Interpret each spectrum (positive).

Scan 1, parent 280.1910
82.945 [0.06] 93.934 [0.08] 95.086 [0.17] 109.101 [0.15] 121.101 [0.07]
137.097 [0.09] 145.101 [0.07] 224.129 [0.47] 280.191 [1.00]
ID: Ion formula probably C16H26NO3+. Confidence 0.73. Retention time: 6.2 min.
Assigned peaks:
- 95.086: C7H11+
- 109.101: C8H13+
- 121.101: C9H13+
- 137.097: C9H13O+
- 145.101: C11H13+
- 224.129: C12H18NO3+
- 280.191: C16H26NO3+ precursor

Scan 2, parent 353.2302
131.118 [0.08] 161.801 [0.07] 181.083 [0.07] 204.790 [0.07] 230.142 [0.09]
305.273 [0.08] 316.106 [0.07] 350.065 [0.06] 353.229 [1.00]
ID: Ion formula probably C18H34NaO5+. Another ion of the same compound would help confirm this. Retention time: 6.5 min.

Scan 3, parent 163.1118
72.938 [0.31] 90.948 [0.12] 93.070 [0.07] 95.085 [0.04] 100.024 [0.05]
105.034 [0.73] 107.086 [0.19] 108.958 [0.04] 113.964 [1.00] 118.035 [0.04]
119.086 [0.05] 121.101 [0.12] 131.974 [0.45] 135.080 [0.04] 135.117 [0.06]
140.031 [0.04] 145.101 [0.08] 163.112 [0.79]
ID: Ion formula probably C11H15O+. Retention time: 6.5 min.

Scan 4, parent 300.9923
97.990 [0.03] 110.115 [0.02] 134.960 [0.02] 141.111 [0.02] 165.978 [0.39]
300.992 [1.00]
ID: Likely formula C14H8N2S3 ([M+H]+, ion C14H9N2S3+). Confidence 0.89. Retention time: 6.6 min.
Candidates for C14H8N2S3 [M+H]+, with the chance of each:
- 2-[(2-cyanophenyl)trisulfanyl]benzonitrile, N#Cc1ccccc1SSSc1ccccc1C#N 7%
- 4-[(4-cyanophenyl)trisulfanyl]benzonitrile, N#Cc1ccc(SSSc2ccc(C#N)cc2)cc1 4%
- 1-isothiocyanato-4-(4-isothiocyanatophenyl)sulfanylbenzene, S=C=Nc1ccc(Sc2ccc(N=C=S)cc2)cc1 4%
- something else 85%
Assigned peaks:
- 165.978: C7H4NS2+
- 300.992: C14H9N2S3+ precursor

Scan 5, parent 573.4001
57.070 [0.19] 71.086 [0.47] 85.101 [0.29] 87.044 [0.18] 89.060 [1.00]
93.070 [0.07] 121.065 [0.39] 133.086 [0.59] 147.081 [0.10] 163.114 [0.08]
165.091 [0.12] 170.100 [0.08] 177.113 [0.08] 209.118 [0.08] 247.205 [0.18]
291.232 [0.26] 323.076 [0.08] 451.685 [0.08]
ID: [M+H]+ of C31H56O9; a weak lead is CCCCCCCCCc1ccc(OCCOCCOCCOCCOCCOCCOCCOCCO)cc1 or something close to it. Confidence 0.53. Retention time: 6.8 min.
Candidates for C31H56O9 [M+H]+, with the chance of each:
- CCCCCCCCCc1ccc(OCCOCCOCCOCCOCCOCCOCCOCCO)cc1 36%
- CCCCCCC(C)(C)c1ccc(OCCOCCOCCOCCOCCOCCOCCOCCO)cc1 4%
- CCCCC(CCCC)c1ccc(OCCOCCOCCOCCOCCOCCOCCOCCO)cc1 3%
- something else 57%
Assigned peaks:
- 57.070: C4H9+
- 71.086: C5H11+
- 85.101: C6H13+
- 87.044: C4H7O2+
- 93.070: C7H9+
- 121.065: C8H9O+
- 147.081: C10H11O+
- 165.091: C10H13O2+
- 209.118: C12H17O3+
- 247.205: C17H27O+
- 291.232: C19H31O2+

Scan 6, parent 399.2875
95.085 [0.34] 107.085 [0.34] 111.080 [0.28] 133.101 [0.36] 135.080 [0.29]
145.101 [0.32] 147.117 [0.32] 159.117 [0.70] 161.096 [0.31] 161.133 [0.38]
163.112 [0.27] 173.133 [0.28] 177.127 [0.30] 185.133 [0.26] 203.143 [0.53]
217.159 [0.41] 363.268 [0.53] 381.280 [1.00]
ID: Small ions: 173.133 C13H17+, 163.112 C11H15O+, 161.133 C12H17+, 159.117 C12H15+, 147.117 C11H15+, 145.101 C11H13+, 135.080 C9H11O+, 133.101 C10H13+, 111.080 C7H11O+, 107.085 C8H11+, 95.085 C7H11+. Retention time: 6.8 min.

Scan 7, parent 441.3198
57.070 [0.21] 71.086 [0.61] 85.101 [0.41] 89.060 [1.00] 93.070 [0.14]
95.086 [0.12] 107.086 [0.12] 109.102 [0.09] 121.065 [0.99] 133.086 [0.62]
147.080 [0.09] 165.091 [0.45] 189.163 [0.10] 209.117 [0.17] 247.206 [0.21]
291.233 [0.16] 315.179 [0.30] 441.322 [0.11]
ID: [M+H]+ of C25H44O6; a weak lead is CCCCCCCCCc1ccc(OCCOCCOCCOCCOCCO)cc1 or something close to it. Confidence 0.52. Retention time: 6.8 min.
Candidates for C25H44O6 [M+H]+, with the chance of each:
- CCCCCCCCCc1ccc(OCCOCCOCCOCCOCCO)cc1 28%
- CCCCCCC(C)(C)c1ccc(OCCOCCOCCOCCOCCO)cc1 14%
- something else 58%
Assigned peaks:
- 57.070: C4H9+
- 71.086: C5H11+
- 85.101: C6H13+
- 93.070: C7H9+
- 95.086: C7H11+
- 107.086: C8H11+
- 109.102: C8H13+
- 121.065: C8H9O+
- 147.080: C10H11O+
- 165.091: C10H13O2+
- 189.163: C14H21+
- 209.117: C12H17O3+
- 247.206: C17H27O+
- 291.233: C19H31O2+
- 441.322: C25H45O6+ precursor

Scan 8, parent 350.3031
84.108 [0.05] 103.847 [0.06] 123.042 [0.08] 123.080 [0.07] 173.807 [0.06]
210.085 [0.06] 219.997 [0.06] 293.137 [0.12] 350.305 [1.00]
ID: Composition C20H41NNaO2+; not identified further. Another ion of the same compound would help confirm this. Retention time: 7.0 min.

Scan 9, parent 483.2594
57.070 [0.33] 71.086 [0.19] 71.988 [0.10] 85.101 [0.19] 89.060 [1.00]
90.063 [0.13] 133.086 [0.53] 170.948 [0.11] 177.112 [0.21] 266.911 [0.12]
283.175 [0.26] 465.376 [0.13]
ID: Tentative formulas, best first: C25H39O9+ 0.78. Under C25H39O9+: main product ions: 283.175 C12H27O7+, 177.112 C8H17O4+, 133.086 C6H13O3+, 89.060 C4H9O2+, 85.101 C6H13+, 71.086 C5H11+, 57.070 C4H9+. Retention time: 7.3 min.

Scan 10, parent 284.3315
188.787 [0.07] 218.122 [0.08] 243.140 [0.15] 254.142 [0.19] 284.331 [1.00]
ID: Ion formula probably C19H42N+. Retention time: 7.3 min.

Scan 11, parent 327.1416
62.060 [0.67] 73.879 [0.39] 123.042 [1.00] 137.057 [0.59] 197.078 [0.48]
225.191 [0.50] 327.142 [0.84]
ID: Ion formula probably C14H24NaO7+. This scan alone may not settle the call. Retention time: 7.4 min.

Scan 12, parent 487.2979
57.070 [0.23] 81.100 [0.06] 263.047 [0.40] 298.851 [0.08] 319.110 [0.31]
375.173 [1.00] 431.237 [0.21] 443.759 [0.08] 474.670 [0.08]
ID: [M+H]+ of C29H43O4P; best candidate, uncertain: CC(C)(C)c1cc2c(c(C(C)(C)C)c1)OP(=O)(O)Oc1c(cc(C(C)(C)C)cc1C(C)(C)C)C2. Class: Organic phosphoric acids and derivatives. Confidence 0.53. Retention time: 7.6 min.
Candidates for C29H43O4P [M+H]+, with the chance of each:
- CC(C)(C)c1cc2c(c(C(C)(C)C)c1)OP(=O)(O)Oc1c(cc(C(C)(C)C)cc1C(C)(C)C)C2 53%
- CC(C)(C)c1ccc2c(C(C)(C)C)c1Cc1c(C(C)(C)C)ccc(c1C(C)(C)C)OP(=O)(O)O2 4%
- COP1(=O)Oc2c(cc(C(C)(C)C)cc2C(C)(C)C)-c2cc(C(C)(C)C)cc(C(C)(C)C)c2O1 4%
- CC(C)(C)c1cc2c(c(C(C)(C)C)c1)Cc1c(cc(C(C)(C)C)cc1C(C)(C)C)OP(=O)(O)O2 4%
- something else 35%
Assigned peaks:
- 57.070: C4H9+
- 263.047: C13H12O4P+
- 319.110: C17H20O4P+
- 375.173: C21H28O4P+

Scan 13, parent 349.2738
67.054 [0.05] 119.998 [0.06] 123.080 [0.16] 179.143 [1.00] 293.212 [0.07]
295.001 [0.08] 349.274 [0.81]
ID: [M+H]+ of C22H36O3; a weak lead is 12,15-Epoxy-13,14-dimethyleicosa-10,12,14-trienoic acid, CCCCCc1oc(C=CCCCCCCCCC(=O)O)c(C)c1C or something close to it. Confidence 0.50. Retention time: 7.8 min.
Candidates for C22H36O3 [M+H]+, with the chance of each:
- 12,15-Epoxy-13,14-dimethyleicosa-10,12,14-trienoic acid, CCCCCc1oc(C=CCCCCCCCCC(=O)O)c(C)c1C 21%
- something else 79%
Assigned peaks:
- 67.054: C5H7+
- 123.080: C8H11O+
- 179.143: C12H19O+
- 349.274: C22H37O3+ precursor

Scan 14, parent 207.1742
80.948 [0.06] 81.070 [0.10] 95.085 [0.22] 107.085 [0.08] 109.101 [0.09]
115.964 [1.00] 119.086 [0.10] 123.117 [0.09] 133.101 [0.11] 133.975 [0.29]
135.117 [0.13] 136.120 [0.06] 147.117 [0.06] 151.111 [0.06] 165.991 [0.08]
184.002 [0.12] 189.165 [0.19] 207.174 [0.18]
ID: Likely formula C14H22O ([M+H]+, ion C14H23O+). Much of the strong signal is not assigned to this ion. Retention time: 8.1 min.

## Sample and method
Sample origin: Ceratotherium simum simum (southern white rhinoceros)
MS platform: Q Exactive
Health: healthy
Material: feces
Sex: male
Method: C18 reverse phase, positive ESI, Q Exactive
Extract: methanol-water (1:1)
Data set: SD Zoo - Rhino fecal samples 2019
Keywords: Rhino, fecal
MassIVE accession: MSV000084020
